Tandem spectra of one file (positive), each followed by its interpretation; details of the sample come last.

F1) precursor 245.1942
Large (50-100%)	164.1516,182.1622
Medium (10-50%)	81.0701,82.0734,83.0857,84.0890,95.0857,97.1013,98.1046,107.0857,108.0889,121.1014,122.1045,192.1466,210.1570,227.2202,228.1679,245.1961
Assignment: Ion formula C13H26NO3+; adduct and structure open. What was isolated is the M+1 isotope of that ion. tR 8.5 min.

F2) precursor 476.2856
Large (50-100%)	87.0442 [C4H7O2+],89.0598 [C4H9O2+],133.0860
Medium (10-50%)	175.0966 [C8H15O4+]
Small (0-10%)	119.0856 [C9H11+],131.0703 [C6H11O3+],177.1123 [C8H17O4+],205.1225 [C13H17O2+],221.1174 [C13H17O3+],263.1491 [C12H23O6+],265.1437
Assignment: Ion formula probably C23H42NO9+. This spectrum alone may not be enough to confirm it. (p = 0.63). tR 8.5 min.

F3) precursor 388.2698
Large (50-100%)	195.1229 [C8H19O5+ loss of C12H19NO]
Medium (10-50%)	89.0598 [C4H9O2+],133.0860,177.1273 [C12H17O+]
Small (0-10%)	177.1123 [C8H17O4+]
Assignment: Ion formula probably C20H38NO6+. This spectrum alone may not be enough to confirm it. (p = 0.67). tR 8.7 min.

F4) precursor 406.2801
Large (50-100%)	227.1280,333.1910 [C16H29O7+ loss of C4H11N]
Medium (10-50%)	87.0442 [C4H7O2+],89.0598 [C4H9O2+],131.0703 [C6H11O3+],371.2431 [C20H35O6+ loss of H2O + NH3]
Small (0-10%)	113.0233 [C5H5O3+],127.0390 [C6H7O3+],133.0860,141.0911 [C8H13O2+],165.0911 [C10H13O2+],171.0653 [C8H11O4+],183.1017 [C10H15O3+],221.1538 [C14H21O2+ loss of C6H19NO5],239.1645,241.1800 [C14H25O3+ loss of C6H15NO4],245.1387 [C12H21O5+ loss of C8H19NO2]
Assignment: Ion formula probably C20H40NO7+. (p = 0.80). tR 8.5 min.

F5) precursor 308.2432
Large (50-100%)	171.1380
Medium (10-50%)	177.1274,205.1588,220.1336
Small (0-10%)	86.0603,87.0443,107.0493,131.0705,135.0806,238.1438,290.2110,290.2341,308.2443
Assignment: Ranked ion formulas (unconfirmed): C15H34NO5+ 0.77. Top candidate: [M+H]+ of C15H33NO5. Assuming C15H34NO5+: main product ions: 205.1588 C14H21O+, 177.1274 C12H17O+, 135.0806 C9H11O+, 131.0705 C6H11O3+, 107.0493 C7H7O+, 87.0443 C4H7O2+, 86.0603 C4H8NO+. tR 8.5 min.

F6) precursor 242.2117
Large (50-100%)	95.0856 [C7H11+ loss of C7H17NO2],109.1013 [C8H13+ loss of C6H15NO2],207.1382,242.2116 [C14H28NO2+ precursor]
Medium (10-50%)	81.0701 [C6H9+ loss of C8H19NO2],83.0857 [C6H11+ loss of C8H17NO2],97.1013 [C7H13+ loss of C7H15NO2],107.0857 [C8H11+ loss of C6H17NO2],123.1169 [C9H15+ loss of C5H13NO2],133.1014,135.1168,179.1432 [C12H19O+ loss of C2H9NO],179.1794 [C13H23+ loss of CH5NO2],189.1640 [C14H21+ loss of 2 H2O + NH3],200.2009 [C12H26NO+ loss of C2H2O],207.1732,225.1492,225.1845 [C14H25O2+ loss of NH3]
Assignment: Ion formula C14H28NO2+; adduct and structure open. (p = 1.00). tR 8.5 min.

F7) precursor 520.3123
Large (50-100%)	87.0442 [C4H7O2+],89.0598 [C4H9O2+]
Medium (10-50%)	119.0856 [C9H11+],131.0704 [C6H11O3+],133.0860,177.1126 [C8H17O4+],219.1227 [C10H19O5+]
Small (0-10%)	103.0391 [C4H7O3+],113.0599 [C6H9O2+],117.0913 [C6H13O2+],147.0804 [C10H11O+],175.0965 [C8H15O4+],205.1226 [C13H17O2+],221.1176 [C13H17O3+],265.1431 [C15H21O4+],307.1744 [C14H27O7+]
Assignment: Ion formula probably C25H46NO10+. (p = 0.51). tR 8.6 min.

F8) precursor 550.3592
Large (50-100%)	163.1119 [C11H15O+],207.1382 [C13H19O2+]
Medium (10-50%)	87.0443 [C4H7O2+],89.0598 [C4H9O2+],97.0648 [C6H9O+],133.0860,135.0808 [C9H11O+],226.1803 [C13H24NO2+]
Small (0-10%)	95.0858 [C7H11+],101.0600 [C5H9O2+],107.0492 [C7H7O+],117.0911 [C6H13O2+],131.0704 [C6H11O3+],165.0906 [C10H13O2+],177.1122 [C8H17O4+],215.1438 [C15H19O+],239.1484 [C10H23O6+],492.0523
Assignment: Ion formula probably C27H52NO10+. (p = 0.57). tR 8.6 min.

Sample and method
Source given for the study: Ocean Environmental Samples
Instrument: Q Exactive
Study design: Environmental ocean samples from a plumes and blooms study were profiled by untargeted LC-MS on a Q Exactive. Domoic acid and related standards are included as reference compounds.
Sample: method: Q Exactive LC-MS
Study: 220420 PlumesBlooms EnvMetabOrbi
